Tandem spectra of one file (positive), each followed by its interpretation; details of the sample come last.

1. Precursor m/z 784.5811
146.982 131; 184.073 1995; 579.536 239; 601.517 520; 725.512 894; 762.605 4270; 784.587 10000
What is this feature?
Peaks explained: 725.512 C39H75NaO8P+, 579.536 C37H71O4+. Composition C42H84NNaO8P+; not identified further. tR 7.1 min.

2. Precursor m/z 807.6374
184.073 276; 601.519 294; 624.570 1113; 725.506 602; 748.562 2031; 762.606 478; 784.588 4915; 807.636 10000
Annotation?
Neutral losses: C3H9N to 748.562. Best ion formula, uncertain: C45H89N2NaO6P+. tR 7.1 min.

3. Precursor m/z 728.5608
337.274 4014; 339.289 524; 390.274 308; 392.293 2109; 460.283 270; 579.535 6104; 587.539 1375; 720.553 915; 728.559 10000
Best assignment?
Neutral losses: C2H8NO4P to 587.539. Assigned ions: 587.539 C39H71O3+, 579.535 C37H71O4+, 339.289 C21H39O3+, 337.274 C21H37O3+. Tentatively the lipid PE O-36:3 (C41H78NO7P, [M+H]+). Estimated probability 0.50. tR 7.2 min.

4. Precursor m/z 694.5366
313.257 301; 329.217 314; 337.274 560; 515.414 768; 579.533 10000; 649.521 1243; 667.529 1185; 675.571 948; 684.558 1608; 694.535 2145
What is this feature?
Best ion formula, uncertain: C37H77NO8P+. tR 7.3 min.

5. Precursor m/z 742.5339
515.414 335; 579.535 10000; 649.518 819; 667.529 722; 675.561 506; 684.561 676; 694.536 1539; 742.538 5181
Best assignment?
Peaks explained: 694.536 C37H77NO8P+, 667.529 C36H76O8P+, 649.518 C36H74O7P+. Probably PE 34:0, C39H78NO8P, as [M+Na]+. Estimated probability 0.89. tR 7.3 min.

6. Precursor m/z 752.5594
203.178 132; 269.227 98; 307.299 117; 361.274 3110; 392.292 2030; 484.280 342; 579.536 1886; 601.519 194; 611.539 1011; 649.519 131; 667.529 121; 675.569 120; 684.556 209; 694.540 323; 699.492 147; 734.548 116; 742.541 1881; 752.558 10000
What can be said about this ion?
Neutral losses: C2H8NO4P to 611.539. Tentatively the lipid PE O-38:5 (C43H78NO7P, [M+H]+). Estimated probability 0.56. tR 7.3 min.

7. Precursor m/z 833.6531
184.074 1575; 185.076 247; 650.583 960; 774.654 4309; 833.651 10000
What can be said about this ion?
Probably SM 44:6;O2, C49H89N2O6P, as [M+H]+. Estimated probability 0.72. tR 7.3 min.

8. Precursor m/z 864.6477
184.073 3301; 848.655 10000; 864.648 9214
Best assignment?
Composition C50H91NO8P+; not identified further. tR 7.3 min.

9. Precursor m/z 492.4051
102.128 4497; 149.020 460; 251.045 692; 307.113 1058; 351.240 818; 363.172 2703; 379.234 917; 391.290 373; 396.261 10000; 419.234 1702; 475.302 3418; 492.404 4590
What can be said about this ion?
Best ion formula, uncertain: C30H54NO4+. The call may need more than this one scan. Much of the strong signal is not assigned to this ion. tR 7.4 min.

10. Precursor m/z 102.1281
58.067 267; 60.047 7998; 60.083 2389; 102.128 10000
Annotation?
Best ion formula, uncertain: C6H16N+. Much of the strong signal is not assigned to this ion. tR 7.4 min.

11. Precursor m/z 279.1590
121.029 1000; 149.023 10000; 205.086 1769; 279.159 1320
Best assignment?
Assigned ions: 205.086 C12H13O3+, 149.023 C8H5O3+, 121.029 C7H5O2+. [M+H]+ of C16H22O4; a weak lead is Dibutyl phthalate, CCCCOC(=O)c1ccccc1C(=O)OCCCC or something close to it. Class: Benzene and substituted derivatives. Estimated probability 0.52. tR 7.4 min.
Candidates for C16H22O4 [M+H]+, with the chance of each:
Octyl hydrogen phthalate, CCCCCCCCOC(=O)c1ccccc1C(=O)O: 30%
Dibutyl phthalate, CCCCOC(=O)c1ccccc1C(=O)OCCCC: 10%
Diisobutyl phthalate, CC(C)COC(=O)c1ccccc1C(=O)OCC(C)C: 4%
Butyl isobutyl phthalate, CCCCOC(=O)c1ccccc1C(=O)OCC(C)C: 4%
not listed: 52%

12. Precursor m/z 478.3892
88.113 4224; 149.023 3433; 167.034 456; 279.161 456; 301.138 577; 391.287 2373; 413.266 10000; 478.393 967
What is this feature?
Best ion formula, uncertain: C29H52NO4+. The call may need more than this one scan. tR 7.5 min.

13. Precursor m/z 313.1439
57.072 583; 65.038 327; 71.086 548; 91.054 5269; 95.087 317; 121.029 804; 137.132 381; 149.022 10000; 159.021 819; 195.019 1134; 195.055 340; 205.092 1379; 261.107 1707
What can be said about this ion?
By mass alone: 91.054 C7H7+, 71.086 C5H11+. tR 7.5 min.

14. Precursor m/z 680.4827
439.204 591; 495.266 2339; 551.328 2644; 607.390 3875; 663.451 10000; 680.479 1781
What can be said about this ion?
Neutral losses: NH3 to 663.451. Fragments: 663.451 C42H64O4P+, 607.390 C38H56O4P+, 551.328 C34H48O4P+, 495.266 C30H40O4P+. Tentatively Tris(2,4-di-tert-butylphenyl)phosphate, CC(C)(C)c1ccc(OP(=O)(Oc2ccc(C(C)(C)C)cc2C(C)(C)C)Oc2ccc(C(C)(C)C)cc2C(C)(C)C)c(C(C)(C)C)c1 (C42H63O4P, [M+NH4]+). Class: Organic phosphoric acids and derivatives. Estimated probability 0.55. tR 7.5 min.
Candidates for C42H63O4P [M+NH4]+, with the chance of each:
Tris(2,4-di-tert-butylphenyl)phosphate, CC(C)(C)c1ccc(OP(=O)(Oc2ccc(C(C)(C)C)cc2C(C)(C)C)Oc2ccc(C(C)(C)C)cc2C(C)(C)C)c(C(C)(C)C)c1: 55%
tris(3,5-ditert-butylphenyl) phosphate, CC(C)(C)c1cc(OP(=O)(Oc2cc(C(C)(C)C)cc(C(C)(C)C)c2)Oc2cc(C(C)(C)C)cc(C(C)(C)C)c2)cc(C(C)(C)C)c1: 4%
not listed: 41%

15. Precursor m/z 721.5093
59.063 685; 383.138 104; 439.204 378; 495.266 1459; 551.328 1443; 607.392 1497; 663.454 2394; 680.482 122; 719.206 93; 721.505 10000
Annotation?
Best ion formula, uncertain: C44H70N2O4P+. This ion alone may not settle the call. Estimated probability 0.88. tR 7.5 min.

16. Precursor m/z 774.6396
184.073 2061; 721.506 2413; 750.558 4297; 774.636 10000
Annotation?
Best ion formula, uncertain: C44H89NO7P+. tR 7.5 min.

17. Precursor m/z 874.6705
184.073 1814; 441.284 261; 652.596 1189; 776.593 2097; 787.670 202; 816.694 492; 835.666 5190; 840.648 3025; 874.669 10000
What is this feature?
Best ion formula, uncertain: C52H93NO7P+. This scan alone may not settle the call. tR 7.6 min.

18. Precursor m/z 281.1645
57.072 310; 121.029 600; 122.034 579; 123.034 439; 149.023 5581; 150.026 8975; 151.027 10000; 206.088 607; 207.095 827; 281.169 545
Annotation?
Best ion formula, uncertain: C16H23O4+. What was isolated is the M+2 isotope of that ion. tR 7.6 min.

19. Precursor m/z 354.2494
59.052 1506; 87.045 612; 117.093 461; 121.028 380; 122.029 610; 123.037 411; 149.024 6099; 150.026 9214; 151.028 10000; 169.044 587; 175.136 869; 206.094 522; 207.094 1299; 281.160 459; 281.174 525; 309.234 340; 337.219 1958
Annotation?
Best ion formula, uncertain: C16H36NO7+. The call may need more than this one scan. Much of the strong signal is not assigned to this ion. tR 7.6 min.

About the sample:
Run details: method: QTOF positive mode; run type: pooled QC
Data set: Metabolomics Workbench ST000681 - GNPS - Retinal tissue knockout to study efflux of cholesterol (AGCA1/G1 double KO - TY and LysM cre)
